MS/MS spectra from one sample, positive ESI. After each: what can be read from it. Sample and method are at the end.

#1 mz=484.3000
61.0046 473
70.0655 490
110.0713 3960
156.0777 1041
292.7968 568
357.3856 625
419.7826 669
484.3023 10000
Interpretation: Ion C24H42N3O7+, likely [M+H]+ of C24H41N3O7; structure open. This scan alone may not settle the call. Observed at 3.5 min.
Peak assignments: m/z 70.0655 C4H8N+ | m/z 110.0713 C5H8N3+ | m/z 156.0777 C6H10N3O2+ | m/z 484.3023 precursor

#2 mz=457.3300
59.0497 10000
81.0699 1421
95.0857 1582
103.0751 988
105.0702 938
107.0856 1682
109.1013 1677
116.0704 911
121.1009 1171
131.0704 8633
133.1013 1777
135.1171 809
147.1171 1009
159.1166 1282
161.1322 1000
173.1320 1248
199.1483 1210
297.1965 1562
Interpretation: Candidate ion formulas, none certain: C29H45O4+, score 0.56. Under C29H45O4+: assigned ions: 199.1483 C15H19+, 173.1320 C13H17+, 161.1322 C12H17+, 159.1166 C12H15+, 147.1171 C11H15+, 135.1171 C10H15+, 133.1013 C10H13+, 131.0704 C6H11O3+, 121.1009 C9H13+, 109.1013 C8H13+, 107.0856 C8H11+, 105.0702 C8H9+, 103.0751 C5H11O2+, 95.0857 C7H11+, 81.0699 C6H9+, 59.0497 C3H7O+. Observed at 4.2 min.

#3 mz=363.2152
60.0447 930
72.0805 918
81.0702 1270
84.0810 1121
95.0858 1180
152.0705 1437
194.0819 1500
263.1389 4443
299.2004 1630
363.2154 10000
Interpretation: Precursor loses CH2O2 + H2O to 299.2004. Low-mass fragments fit 152.0705 C8H10NO2+, 95.0858 C7H11+, 84.0810 C5H10N+, 81.0702 C6H9+, 72.0805 C4H10N+, 60.0447 C2H6NO+. Observed at 2.9 min.

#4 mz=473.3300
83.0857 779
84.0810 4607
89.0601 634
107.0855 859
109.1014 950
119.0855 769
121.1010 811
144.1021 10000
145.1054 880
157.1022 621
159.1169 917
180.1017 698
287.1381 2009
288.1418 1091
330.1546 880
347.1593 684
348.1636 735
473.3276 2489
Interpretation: Low-mass fragments fit 159.1169 C12H15+, 144.1021 C7H14NO2+, 121.1010 C9H13+, 119.0855 C9H11+, 109.1014 C8H13+, 107.0855 C8H11+, 89.0601 C4H9O2+, 84.0810 C5H10N+, 83.0857 C6H11+. Observed at 4.1 min.

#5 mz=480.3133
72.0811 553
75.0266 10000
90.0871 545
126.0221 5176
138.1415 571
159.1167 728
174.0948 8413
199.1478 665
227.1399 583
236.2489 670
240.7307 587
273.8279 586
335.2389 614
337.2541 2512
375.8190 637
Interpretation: Tentatively CSCCNC(=O)CCC(C)C1CCC2C3C(=O)CC4CC(O)CCC4(C)C3CC(O)C12C (C27H45NO4S, [M+H]+). Observed at 3.7 min.
Peak assignments: m/z 72.0811 C4H10N+ | m/z 75.0266 C3H7S+ | m/z 126.0221 C2H8NO3S+ | m/z 159.1167 C12H15+ | m/z 174.0948 C8H16NOS+ | m/z 199.1478 C15H19+ | m/z 337.2541 C24H33O+ loss of C3H13NO3S
Structure candidates for C27H45NO4S [M+H]+, most likely first: CSCCNC(=O)CCC(C)C1CCC2C3C(=O)CC4CC(O)CCC4(C)C3CC(O)C12C 50% | something else 50%

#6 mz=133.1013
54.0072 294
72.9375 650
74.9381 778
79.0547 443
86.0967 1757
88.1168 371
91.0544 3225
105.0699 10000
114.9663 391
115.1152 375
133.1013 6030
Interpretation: Precursor loses C2H4 to 105.0699, C3H6 to 91.0544. Low-mass fragments fit 105.0699 C8H9+, 91.0544 C7H7+. Observed at 3.2 min.

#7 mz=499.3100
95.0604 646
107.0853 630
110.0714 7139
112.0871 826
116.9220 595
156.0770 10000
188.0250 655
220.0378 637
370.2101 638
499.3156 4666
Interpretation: Tentative composition C24H43N4O7+. Observed at 3.7 min.
Peak assignments: m/z 95.0604 C5H7N2+ | m/z 107.0853 C8H11+ | m/z 110.0714 C5H8N3+ | m/z 112.0871 C5H10N3+ | m/z 156.0770 C6H10N3O2+ | m/z 499.3156 precursor

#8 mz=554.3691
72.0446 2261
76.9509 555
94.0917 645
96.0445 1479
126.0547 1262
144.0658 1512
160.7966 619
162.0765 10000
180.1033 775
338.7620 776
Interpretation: Ion C30H52NO8+, likely [M+H]+ of C30H51NO8; structure open. Observed at 4.2 min.
Peak assignments: m/z 72.0446 C3H6NO+ | m/z 96.0445 C5H6NO+ | m/z 126.0547 C6H8NO2+ | m/z 144.0658 C6H10NO3+ | m/z 162.0765 C6H12NO4+

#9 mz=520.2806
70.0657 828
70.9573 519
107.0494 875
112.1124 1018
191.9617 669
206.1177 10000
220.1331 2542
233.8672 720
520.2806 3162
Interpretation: Composition C22H42N5O7S+; not identified further. Likely class: Polypeptides. This scan alone may not settle the call. Observed at 3.0 min.
Peak assignments: m/z 70.0657 C4H8N+ | m/z 107.0494 C7H7O+ | m/z 112.1124 C7H14N+ | m/z 206.1177 C12H16NO2+ | m/z 220.1331 C13H18NO2+ | m/z 520.2806 precursor

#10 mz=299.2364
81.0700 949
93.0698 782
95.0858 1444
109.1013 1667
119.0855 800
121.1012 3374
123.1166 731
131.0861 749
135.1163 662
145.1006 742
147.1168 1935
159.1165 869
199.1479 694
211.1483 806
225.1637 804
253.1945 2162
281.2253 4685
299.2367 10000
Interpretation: Composition C21H31O+; not identified further. Observed at 4.0 min.
Peak assignments: m/z 81.0700 C6H9+ | m/z 93.0698 C7H9+ | m/z 95.0858 C7H11+ | m/z 109.1013 C8H13+ loss of C13H18O | m/z 119.0855 C9H11+ loss of C12H20O | m/z 121.1012 C9H13+ loss of C12H18O | m/z 123.1166 C9H15+ loss of C12H16O | m/z 131.0861 C10H11+ loss of C11H20O | m/z 135.1163 C10H15+ loss of C11H16O | m/z 145.1006 C11H13+ loss of C10H18O | m/z 147.1168 C11H15+ loss of C10H16O | m/z 159.1165 C12H15+ loss of C9H16O | m/z 199.1479 C15H19+ loss of C6H12O | m/z 211.1483 C16H19+ loss of C5H12O | m/z 225.1637 C17H21+ loss of C4H10O | m/z 253.1945 C19H25+ loss of C2H6O | m/z 299.2367 precursor
Structure candidates for C21H32O2 [M+H-H2O]+, most likely first: 5beta-pregnan-3,20-dione, CC(=O)C1CCC2C3CCC4CC(=O)CCC4(C)C3CCC12C 24% | C=C1CCC2C3CCC4CC(C)(O)CCC4(C=O)C3CCC12C 4% | something else 72%

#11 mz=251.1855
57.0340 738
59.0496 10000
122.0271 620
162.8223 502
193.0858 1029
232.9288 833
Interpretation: Tentatively Tetrapropylene glycol, CC(O)COC(C)COC(C)COC(C)CO (C12H26O5, [M+H]+). Likely class: Organooxygen compounds. Observed at 2.9 min.
Peak assignments: m/z 57.0340 C3H5O+ loss of C9H22O4 | m/z 59.0496 C3H7O+ loss of C9H20O4
Structure candidates for C12H26O5 [M+H]+, most likely first: Tetrapropylene glycol, CC(O)COC(C)COC(C)COC(C)CO 50% | CC(O)COC(C)COCC(C)OCC(C)O 6% | 1-[2-[2-(2-hydroxypropoxy)propoxy]propoxy]propan-2-ol, CC(O)COCC(C)OCC(C)OCC(C)O 5% | CC(O)COCC(C)OC(C)COCC(C)O 5% | 3-[3-[3-(3-hydroxypropoxy)propoxy]propoxy]propan-1-ol, OCCCOCCCOCCCOCCCO 5% | something else 29%

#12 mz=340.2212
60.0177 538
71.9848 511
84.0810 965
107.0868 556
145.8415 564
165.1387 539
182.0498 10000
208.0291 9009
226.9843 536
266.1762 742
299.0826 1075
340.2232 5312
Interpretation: Low-mass fragments fit 165.1387 C10H17N2+, 84.0810 C5H10N+. Observed at 3.1 min.

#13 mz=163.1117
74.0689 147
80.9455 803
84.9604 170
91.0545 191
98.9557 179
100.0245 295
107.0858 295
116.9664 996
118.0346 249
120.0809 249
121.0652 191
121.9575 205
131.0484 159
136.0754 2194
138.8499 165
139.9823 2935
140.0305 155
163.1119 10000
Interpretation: Composition C11H15O+; not identified further. Possibly formed in the source. Observed at 3.0 min.

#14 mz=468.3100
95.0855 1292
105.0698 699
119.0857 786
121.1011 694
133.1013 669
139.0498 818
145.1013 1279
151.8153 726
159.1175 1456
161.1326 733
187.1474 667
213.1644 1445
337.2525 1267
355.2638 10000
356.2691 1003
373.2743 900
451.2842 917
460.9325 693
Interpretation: Candidate ion formulas, none certain: C29H42NO4+, score 0.68. Under C29H42NO4+: fragments: 451.2842 C29H39O4+, 373.2743 C24H37O3+, 355.2638 C24H35O2+, 337.2525 C24H33O+, 213.1644 C16H21+, 187.1474 C14H19+, 161.1326 C12H17+, 159.1175 C12H15+, 145.1013 C11H13+, 133.1013 C10H13+, 121.1011 C9H13+, 119.0857 C9H11+, 105.0698 C8H9+, 95.0855 C7H11+. Observed at 4.1 min.

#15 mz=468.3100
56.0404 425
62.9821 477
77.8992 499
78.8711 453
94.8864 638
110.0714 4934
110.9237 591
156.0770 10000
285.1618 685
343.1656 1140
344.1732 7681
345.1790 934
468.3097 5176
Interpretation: Low-mass fragments fit 156.0770 C6H10N3O2+, 110.0714 C5H8N3+. Observed at 3.6 min.

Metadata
Organism or sample type: Rattus norvegicus
Instrument: Q Exactive
Preparation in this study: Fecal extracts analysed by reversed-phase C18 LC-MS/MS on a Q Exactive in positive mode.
Material: feces
Treatment: control diet
Dataset: ONR Primary - Rat - fecal
Repository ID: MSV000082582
